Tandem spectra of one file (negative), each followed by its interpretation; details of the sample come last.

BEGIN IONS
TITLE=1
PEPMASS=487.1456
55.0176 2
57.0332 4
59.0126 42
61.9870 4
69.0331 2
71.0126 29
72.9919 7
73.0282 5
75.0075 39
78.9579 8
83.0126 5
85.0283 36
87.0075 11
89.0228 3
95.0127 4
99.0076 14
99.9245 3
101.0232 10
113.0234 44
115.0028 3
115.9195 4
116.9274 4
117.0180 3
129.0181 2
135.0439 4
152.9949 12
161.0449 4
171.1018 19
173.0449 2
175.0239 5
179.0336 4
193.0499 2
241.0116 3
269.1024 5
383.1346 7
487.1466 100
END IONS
Likely formula C21H28O13 ([M-H]-, ion C21H27O13-). CE 27.5.

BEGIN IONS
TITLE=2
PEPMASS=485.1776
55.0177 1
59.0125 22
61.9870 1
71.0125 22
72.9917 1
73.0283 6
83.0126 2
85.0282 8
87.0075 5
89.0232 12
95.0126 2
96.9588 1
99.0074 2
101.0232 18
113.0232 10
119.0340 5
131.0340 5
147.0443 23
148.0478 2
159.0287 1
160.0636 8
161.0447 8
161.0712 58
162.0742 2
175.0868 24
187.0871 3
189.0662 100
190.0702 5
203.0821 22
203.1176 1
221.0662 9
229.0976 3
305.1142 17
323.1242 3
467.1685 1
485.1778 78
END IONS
Losses from the precursor: C6H12O6 to 305.1142, C12H20O10 to 161.0712. Formula: undetermined. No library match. CE 27.5.

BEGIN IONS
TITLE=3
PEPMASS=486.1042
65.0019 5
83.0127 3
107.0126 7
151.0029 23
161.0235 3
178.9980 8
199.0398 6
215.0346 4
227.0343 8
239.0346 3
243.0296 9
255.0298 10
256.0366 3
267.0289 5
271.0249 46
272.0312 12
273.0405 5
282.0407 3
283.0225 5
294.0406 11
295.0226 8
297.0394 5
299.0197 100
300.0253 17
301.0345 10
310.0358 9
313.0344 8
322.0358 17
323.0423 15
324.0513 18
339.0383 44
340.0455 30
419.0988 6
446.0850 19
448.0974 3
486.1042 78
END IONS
Losses from the precursor: C6H10O4 to 340.0455, C6H10O5 to 324.0513. Formula: undetermined. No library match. CE 27.5.

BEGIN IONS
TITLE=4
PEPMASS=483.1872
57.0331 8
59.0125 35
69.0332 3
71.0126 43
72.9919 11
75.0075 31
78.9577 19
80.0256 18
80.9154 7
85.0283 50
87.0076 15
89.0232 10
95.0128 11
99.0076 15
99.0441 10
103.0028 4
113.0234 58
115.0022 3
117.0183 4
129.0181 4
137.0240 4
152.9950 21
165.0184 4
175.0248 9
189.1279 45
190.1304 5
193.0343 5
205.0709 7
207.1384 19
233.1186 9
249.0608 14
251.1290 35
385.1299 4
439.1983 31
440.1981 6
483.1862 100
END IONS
Losses from the precursor: CO2 to 439.1983. Fragments with one fitting formula: 137.0240 C7H5O3-, 80.0256 C3H2N3-. Formula: undetermined. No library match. CE 27.5.

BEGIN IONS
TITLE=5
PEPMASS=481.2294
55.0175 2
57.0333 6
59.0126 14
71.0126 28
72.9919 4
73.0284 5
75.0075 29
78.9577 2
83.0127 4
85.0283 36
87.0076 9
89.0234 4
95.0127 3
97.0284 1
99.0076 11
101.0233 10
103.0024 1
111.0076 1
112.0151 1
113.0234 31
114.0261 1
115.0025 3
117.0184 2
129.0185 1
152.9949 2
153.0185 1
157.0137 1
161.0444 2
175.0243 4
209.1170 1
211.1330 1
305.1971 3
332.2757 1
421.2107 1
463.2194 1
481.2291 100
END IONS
Ranked ion formulas (unconfirmed): C22H33N4O8-, score 0.11. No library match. CE 27.5.

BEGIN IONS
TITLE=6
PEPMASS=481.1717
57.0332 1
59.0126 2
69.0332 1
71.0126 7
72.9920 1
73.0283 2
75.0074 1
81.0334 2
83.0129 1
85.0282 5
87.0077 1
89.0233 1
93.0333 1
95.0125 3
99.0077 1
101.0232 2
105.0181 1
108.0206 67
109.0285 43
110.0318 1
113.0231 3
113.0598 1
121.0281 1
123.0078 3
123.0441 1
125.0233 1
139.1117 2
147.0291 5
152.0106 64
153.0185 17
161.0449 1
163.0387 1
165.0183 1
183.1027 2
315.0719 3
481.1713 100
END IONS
Best ion formula, uncertain: C23H29O11-. This spectrum alone may not be enough to confirm it. CE 27.5.

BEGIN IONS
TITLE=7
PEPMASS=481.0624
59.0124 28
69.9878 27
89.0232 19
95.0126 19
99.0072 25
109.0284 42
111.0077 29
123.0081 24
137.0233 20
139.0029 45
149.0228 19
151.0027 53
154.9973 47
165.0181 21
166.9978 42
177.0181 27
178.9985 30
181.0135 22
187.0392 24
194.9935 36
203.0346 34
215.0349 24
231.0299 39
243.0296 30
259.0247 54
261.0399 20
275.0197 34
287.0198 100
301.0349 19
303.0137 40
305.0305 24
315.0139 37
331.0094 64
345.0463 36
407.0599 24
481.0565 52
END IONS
Losses from the precursor: C6H8O6 to 305.0305. Formula: undetermined. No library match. CE 27.5.

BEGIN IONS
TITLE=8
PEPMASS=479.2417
71.0664 2
78.9578 12
83.0491 1
99.0801 2
110.9843 10
113.0959 2
125.0967 1
129.0909 3
139.1115 2
152.9946 1
163.1122 1
167.0110 5 C4H8O5P-
169.1227 2
171.1023 4 C9H15O3-
181.1226 2
183.1378 2
185.0214 9 C4H10O6P-
193.1227 2
197.1172 5
199.1337 3
211.1334 13 C12H19O3-
212.1373 1
249.2217 1
265.2196 1
293.2123 31 C18H29O3-
294.2162 2
311.2227 100 C18H31O4-
312.2260 10
479.2419 32 precursor
END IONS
Likely formula C22H41O9P ([M-H]-, ion C22H40O9P-). Confidence 0.73. CE 27.5.
Possible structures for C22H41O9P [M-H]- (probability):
CCCCCC1OC1CC1OC1CCCCCCCC(=O)OCC(O)COP(=O)(O)OC (in silico), p=0.15
none of these, p=0.85

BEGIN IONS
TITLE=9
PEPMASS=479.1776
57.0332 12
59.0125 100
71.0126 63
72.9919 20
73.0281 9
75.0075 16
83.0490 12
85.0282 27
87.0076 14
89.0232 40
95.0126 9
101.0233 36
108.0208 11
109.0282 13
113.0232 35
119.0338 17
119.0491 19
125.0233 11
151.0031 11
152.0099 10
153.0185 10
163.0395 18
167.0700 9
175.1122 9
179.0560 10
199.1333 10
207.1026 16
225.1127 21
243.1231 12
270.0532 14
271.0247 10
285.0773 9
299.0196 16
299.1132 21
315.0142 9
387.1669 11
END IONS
Fragments with one fitting formula: 108.0208 C4H2N3O-. Formula: undetermined. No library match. CE 27.5.

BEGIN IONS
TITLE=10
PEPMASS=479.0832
95.0127 5
109.0283 6
109.9998 10
111.0077 7
123.0077 6
125.0232 5
139.0026 10
151.0028 16
152.0106 10 C7H4O4-•
163.0022 6
165.9900 9
166.9973 5
178.9978 14
187.0392 5 C11H7O3-
199.0395 6 C12H7O3-
203.0338 5
214.0264 6
215.0347 6 C12H7O4-
227.0344 9 C13H7O4-
242.0219 9
243.0296 13 C13H7O5-
255.0301 7
259.0239 8
270.0164 9
271.0248 53
272.0309 10
273.0407 5 C14H9O6-
287.0198 23
288.0263 9
299.0197 40
300.0241 5
316.0221 90 C15H8O8-•
317.0294 48
318.0346 6
332.0177 9 C15H8O9-•
479.0828 100 precursor
END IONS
[M-H]- of C21H20O13; probably Myricetin-3-O-galactoside, O=c1c(OC2OC(CO)C(O)C(O)C2O)c(-c2cc(O)c(O)c(O)c2)oc2cc(O)cc(O)c12 or a near isomer. Confidence 0.83. CE 27.5.

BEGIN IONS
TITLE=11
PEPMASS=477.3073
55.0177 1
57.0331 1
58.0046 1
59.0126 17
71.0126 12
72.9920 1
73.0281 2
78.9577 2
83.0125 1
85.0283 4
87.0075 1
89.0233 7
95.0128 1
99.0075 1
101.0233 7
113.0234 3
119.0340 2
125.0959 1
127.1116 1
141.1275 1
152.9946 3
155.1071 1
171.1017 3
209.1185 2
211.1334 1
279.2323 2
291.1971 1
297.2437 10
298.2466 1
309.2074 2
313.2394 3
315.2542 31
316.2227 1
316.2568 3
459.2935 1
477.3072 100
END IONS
Best ion formula, uncertain: C24H45O9-. This spectrum alone may not be enough to confirm it. CE 27.5.

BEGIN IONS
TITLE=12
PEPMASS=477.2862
59.0125 5
83.0490 9
85.0646 2
95.0490 2
97.0647 3
109.0648 5
111.0805 8
119.0492 2
123.0806 3
125.0963 8
135.0806 2
137.0964 2
171.1019 100 C9H15O3-
172.1051 4
187.1482 3
205.1584 5
209.1180 9 C12H17O3-
211.1334 11 C12H19O3-
221.1539 5 C14H21O2-
231.1387 10 C15H19O2-
233.1543 11 C15H21O2-
249.1495 53 C15H21O3-
250.1531 3
305.1761 3
341.2484 3
359.2600 3
367.2278 3
375.2545 5 C23H35O4-
385.2390 15 C24H33O4- loss of C3H8O3
386.2408 2
403.2490 18 C24H35O5- loss of C3H6O2
404.2545 2
441.2648 2
459.2753 37 C27H39O6- loss of H2O
460.2812 5
477.2860 37 precursor
END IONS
Best ion formula, uncertain: C27H41O7-. Confidence 0.78. CE 27.5.

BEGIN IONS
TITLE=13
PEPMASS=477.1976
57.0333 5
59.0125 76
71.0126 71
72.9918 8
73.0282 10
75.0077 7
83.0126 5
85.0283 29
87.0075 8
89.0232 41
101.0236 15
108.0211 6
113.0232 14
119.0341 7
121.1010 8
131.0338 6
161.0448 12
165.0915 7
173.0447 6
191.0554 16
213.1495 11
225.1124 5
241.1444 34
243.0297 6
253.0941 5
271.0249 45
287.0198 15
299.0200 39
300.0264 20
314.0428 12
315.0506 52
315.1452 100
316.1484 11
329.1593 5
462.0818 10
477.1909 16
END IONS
Best ion formula, uncertain: C21H33O12-. This spectrum alone may not be enough to confirm it. CE 27.5.

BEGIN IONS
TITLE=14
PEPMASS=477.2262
57.0331 4
59.0125 6
71.0125 3
78.9578 25
83.0126 5
83.0489 4
95.0491 3
110.9842 21
111.0805 10
125.0962 7
139.1117 4
151.1117 3
152.9947 3
163.1119 5
165.1275 9
167.0108 8 C4H8O5P-
167.1065 5
171.1016 3
179.1070 3
181.1233 6 C11H17O2-
185.0214 16 C4H10O6P-
191.1070 5 C12H15O2-
195.1385 7 C12H19O2-
205.1220 3
209.1178 52 C12H17O3-
211.1339 3
223.1337 14 C13H19O3-
247.2062 8 C17H27O-
265.2166 4
273.1860 4
291.1968 100 C18H27O3-
292.1999 10
309.2073 37 C18H29O4-
310.2095 4
391.1520 5 C17H28O8P- loss of C5H10O
477.2259 16 precursor
END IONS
Best ion formula, uncertain: C22H38O9P-. Confidence 0.51. CE 27.5.

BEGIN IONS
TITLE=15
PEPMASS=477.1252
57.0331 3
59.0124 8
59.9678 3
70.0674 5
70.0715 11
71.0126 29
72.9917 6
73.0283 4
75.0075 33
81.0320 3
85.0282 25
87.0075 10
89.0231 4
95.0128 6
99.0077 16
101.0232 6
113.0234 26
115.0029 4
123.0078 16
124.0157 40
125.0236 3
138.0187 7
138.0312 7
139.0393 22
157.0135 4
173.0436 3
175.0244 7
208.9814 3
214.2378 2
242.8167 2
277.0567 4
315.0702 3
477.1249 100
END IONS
Likely formula C19H26O14 ([M-H]-, ion C19H25O14-). CE 27.5.

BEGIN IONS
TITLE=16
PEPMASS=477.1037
59.0120 2
71.0121 2
73.0278 1
85.0277 1
133.0282 2
151.0019 3
171.0437 2
175.0385 2
178.9972 2
187.0380 2
197.1169 1
199.0397 6 C12H7O3-
201.0183 2
215.0332 3
226.0262 2
227.0339 3
242.0216 1
243.0294 10 C13H7O5-
254.0209 2
255.0289 3
270.0168 2
271.0248 85
272.0283 9
285.0407 2
287.0195 2
299.0196 100
300.0268 32 C15H8O7-•
301.0318 3
303.0149 2
314.0437 4
315.0509 76 C16H11O7-
316.0543 6
331.0087 3
462.0805 20 C21H18O12-•
463.0858 3
477.1052 69 precursor
END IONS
Tentatively Neochilenin, COc1c(-c2ccc(OC3OC(CO)C(O)C(O)C3O)c(O)c2)oc2cc(O)cc(O)c2c1=O or a related isomer (C22H22O12, [M-H]-). Confidence 0.52. CE 27.5.

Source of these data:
Species named by the depositors: Albizia julibrissin
Instrument: Q Exactive
Study: Reference metabolome of Albizia julibrissin, several tissues, redundant spectra removed
